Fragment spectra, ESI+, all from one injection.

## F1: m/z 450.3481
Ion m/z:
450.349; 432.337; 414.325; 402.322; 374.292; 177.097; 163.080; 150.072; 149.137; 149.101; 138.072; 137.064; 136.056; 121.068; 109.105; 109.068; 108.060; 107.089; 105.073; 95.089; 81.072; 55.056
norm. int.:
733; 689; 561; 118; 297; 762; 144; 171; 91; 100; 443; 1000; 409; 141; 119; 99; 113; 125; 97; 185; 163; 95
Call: Precursor loses H2O to 432.337, 2 H2O to 414.325. Elutes at 7.6 min.

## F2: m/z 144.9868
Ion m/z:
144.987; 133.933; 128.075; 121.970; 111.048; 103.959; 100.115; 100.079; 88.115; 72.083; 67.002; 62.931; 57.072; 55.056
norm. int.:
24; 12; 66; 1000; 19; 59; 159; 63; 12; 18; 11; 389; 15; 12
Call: Likely inorganic or metal-containing ion. Elutes at 7.0 min.

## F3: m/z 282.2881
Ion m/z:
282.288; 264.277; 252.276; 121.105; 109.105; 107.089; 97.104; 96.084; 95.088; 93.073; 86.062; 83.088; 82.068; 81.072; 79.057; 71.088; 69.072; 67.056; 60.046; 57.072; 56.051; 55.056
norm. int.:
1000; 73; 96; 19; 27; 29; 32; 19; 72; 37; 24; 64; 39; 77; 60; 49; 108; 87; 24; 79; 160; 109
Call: Precursor loses H2O to 264.277, CH2O to 252.276. Elutes at 6.7 min.

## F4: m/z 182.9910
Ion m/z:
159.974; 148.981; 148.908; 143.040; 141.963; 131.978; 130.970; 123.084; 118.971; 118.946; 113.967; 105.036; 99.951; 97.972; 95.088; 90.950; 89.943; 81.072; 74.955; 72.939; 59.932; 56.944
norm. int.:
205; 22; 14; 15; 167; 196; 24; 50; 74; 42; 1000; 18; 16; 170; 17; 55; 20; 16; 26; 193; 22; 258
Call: Likely inorganic or metal-containing ion. Elutes at 6.8 min.

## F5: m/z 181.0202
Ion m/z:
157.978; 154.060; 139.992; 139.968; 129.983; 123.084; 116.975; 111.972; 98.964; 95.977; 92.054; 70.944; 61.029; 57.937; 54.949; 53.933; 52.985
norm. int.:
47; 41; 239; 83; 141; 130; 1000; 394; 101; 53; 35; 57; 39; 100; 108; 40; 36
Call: Likely inorganic or metal-containing ion. Elutes at 7.4 min.

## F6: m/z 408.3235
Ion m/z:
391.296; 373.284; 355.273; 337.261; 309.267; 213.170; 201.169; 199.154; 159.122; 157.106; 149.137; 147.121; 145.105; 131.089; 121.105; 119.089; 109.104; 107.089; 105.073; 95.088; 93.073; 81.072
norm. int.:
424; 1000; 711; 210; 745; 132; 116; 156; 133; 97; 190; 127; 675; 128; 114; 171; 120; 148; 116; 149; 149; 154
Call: Precursor loses NH3 to 391.296, H2O + NH3 to 373.284. Tentative formulas, best first: C23H42N3O3+, score 0.64. Top candidate: [M+H]+ of C23H41N3O3. Elutes at 6.6 min.

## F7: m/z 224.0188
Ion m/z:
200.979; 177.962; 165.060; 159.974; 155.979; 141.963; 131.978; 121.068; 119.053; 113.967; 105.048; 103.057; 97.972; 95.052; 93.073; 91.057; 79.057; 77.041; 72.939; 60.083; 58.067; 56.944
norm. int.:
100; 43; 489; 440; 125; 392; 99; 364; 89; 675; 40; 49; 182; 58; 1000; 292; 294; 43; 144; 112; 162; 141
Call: Best ion formula, uncertain: C10H10NOS2+. The call may need more than this one scan. Much of the strong signal is not assigned to this ion. Elutes at 7.3 min.

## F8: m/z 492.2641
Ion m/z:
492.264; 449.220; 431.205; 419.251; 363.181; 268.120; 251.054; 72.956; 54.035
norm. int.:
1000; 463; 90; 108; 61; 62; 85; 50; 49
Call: Low-mass fragments fit 54.035 C3H4N+. Tentative formulas, best first: C26H38NO8+, score 0.09. Elutes at 7.7 min.

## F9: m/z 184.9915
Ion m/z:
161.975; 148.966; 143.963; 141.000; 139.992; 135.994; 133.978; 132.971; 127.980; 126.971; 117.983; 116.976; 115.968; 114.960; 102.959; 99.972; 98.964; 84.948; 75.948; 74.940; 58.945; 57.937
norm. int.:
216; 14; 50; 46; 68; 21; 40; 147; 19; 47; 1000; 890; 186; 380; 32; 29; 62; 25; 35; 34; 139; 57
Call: Likely inorganic or metal-containing ion. Elutes at 7.5 min.

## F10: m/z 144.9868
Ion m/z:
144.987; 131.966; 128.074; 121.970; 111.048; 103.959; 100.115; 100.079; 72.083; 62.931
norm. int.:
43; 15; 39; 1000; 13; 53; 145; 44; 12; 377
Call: Likely inorganic or metal-containing ion. Elutes at 7.4 min.

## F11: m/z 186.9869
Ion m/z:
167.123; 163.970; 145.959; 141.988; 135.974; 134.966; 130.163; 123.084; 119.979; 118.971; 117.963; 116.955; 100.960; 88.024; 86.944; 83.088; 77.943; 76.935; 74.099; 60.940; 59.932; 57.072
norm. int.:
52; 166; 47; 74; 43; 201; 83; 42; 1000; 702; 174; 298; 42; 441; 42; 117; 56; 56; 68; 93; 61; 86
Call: Likely inorganic or metal-containing ion. Elutes at 7.2 min.

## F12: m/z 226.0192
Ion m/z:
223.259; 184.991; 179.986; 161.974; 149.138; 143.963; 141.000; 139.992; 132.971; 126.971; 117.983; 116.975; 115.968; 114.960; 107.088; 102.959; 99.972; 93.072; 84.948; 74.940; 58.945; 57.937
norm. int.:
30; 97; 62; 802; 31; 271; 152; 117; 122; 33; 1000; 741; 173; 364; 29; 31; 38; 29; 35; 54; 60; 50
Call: Likely inorganic or metal-containing ion. Elutes at 6.6 min.

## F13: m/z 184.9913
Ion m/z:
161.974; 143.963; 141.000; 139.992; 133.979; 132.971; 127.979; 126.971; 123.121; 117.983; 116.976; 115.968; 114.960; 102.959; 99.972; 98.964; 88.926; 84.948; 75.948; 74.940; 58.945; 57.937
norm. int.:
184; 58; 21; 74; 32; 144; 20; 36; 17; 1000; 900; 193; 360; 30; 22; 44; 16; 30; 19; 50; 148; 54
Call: Likely inorganic or metal-containing ion. Elutes at 6.8 min.

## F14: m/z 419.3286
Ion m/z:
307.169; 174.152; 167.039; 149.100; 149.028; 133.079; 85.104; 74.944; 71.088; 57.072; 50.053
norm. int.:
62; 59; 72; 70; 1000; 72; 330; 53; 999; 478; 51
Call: The ion is C28H44NaO+. This ion alone may not settle the call. Much of the strong signal is not assigned to this ion. Elutes at 7.2 min.

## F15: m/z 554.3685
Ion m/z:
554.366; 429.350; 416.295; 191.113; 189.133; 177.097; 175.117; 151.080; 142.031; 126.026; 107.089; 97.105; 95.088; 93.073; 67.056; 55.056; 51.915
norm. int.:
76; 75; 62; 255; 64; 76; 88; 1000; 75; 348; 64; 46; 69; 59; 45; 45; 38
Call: Best ion formula, uncertain: C28H53NNaO8+. This ion alone may not settle the call. Elutes at 7.1 min.

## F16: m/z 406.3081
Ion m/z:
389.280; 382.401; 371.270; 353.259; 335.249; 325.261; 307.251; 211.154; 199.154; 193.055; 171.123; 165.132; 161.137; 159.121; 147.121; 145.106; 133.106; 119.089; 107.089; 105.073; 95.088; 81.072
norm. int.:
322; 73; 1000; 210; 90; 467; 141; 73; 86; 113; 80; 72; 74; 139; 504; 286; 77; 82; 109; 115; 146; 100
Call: Precursor loses NH3 to 389.280, H2O + NH3 to 371.270. Elutes at 6.6 min.

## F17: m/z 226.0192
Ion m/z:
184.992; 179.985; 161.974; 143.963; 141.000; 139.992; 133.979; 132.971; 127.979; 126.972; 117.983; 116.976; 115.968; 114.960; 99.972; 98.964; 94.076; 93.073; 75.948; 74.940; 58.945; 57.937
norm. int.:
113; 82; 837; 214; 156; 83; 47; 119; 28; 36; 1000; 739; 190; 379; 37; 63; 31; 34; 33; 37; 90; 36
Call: Likely inorganic or metal-containing ion. Elutes at 7.2 min.

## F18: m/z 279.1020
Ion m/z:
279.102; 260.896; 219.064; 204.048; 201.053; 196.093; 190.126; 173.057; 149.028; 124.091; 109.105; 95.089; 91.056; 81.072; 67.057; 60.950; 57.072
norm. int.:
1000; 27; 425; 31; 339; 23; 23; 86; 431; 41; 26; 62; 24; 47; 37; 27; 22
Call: Best ion formula, uncertain: C18H15O3+. A better scan would help confirm this. Much of the strong signal is not assigned to this ion. Elutes at 7.5 min.

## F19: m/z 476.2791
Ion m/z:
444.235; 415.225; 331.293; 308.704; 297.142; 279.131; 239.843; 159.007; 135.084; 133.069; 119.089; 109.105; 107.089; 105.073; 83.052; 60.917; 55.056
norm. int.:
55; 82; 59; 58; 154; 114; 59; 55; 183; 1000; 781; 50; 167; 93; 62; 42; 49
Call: The ion is C23H43NO7P+. A better scan would help confirm this. Much of the strong signal is not assigned to this ion. Elutes at 6.8 min.

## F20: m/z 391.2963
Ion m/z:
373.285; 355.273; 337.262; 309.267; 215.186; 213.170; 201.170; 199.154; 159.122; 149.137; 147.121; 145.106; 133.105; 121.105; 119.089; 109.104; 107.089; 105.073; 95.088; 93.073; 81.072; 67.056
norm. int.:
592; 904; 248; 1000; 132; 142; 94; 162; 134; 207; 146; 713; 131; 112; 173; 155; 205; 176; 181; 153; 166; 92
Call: Precursor loses H2O to 373.285, 2 H2O to 355.273, 3 H2O to 337.262. Best ion formula, uncertain: C21H40N2NaO3+. This ion alone may not settle the call. Elutes at 6.6 min.

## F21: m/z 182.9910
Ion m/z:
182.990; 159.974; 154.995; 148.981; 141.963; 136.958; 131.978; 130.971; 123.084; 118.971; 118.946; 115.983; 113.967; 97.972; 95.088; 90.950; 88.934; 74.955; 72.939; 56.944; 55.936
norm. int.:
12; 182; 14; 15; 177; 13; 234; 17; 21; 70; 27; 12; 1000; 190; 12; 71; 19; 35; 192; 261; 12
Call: Likely inorganic or metal-containing ion. Elutes at 7.4 min.

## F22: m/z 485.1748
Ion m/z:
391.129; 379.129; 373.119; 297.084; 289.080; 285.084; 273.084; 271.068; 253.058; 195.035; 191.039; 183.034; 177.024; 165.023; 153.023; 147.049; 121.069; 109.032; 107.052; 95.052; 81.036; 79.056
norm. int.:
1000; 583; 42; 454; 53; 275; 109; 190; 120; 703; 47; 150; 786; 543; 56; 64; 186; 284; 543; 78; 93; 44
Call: Tentative formulas, best first: C25H29N2O6S+, score 0.12. Elutes at 6.7 min.

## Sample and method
Species: Mus musculus
Instrument: Q Exactive
Study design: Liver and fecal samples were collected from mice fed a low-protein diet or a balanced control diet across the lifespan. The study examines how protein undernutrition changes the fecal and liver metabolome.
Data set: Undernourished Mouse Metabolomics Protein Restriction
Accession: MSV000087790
